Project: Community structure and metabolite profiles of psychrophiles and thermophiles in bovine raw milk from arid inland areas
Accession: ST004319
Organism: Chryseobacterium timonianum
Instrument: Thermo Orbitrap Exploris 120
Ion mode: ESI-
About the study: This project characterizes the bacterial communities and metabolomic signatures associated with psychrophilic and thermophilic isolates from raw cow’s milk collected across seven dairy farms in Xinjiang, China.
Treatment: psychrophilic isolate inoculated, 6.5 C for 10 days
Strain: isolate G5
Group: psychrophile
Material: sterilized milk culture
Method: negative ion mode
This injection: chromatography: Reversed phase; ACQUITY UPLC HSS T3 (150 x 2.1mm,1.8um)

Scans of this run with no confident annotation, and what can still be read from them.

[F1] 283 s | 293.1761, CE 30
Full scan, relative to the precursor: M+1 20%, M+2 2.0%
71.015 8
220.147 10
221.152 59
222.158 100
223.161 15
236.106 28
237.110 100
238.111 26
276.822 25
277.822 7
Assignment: Likely formula C17H26O4 ([M-H]-, ion C17H25O4-). Some main peaks are unassigned, so the spectrum may be mixed.

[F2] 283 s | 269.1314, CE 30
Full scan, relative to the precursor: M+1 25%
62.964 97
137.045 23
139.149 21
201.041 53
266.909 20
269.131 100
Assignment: Best ion formula, uncertain: C14H22O3P-. A better scan would help confirm this.
Peak formulas, by exact mass: 139.149 C10H19-; 269.131 C14H22O3P- precursor

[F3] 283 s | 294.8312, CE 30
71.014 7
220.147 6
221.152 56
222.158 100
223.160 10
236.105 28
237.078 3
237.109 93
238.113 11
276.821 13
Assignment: Likely inorganic or metal-containing ion. A better scan would help confirm this. The spectrum may be mixed.
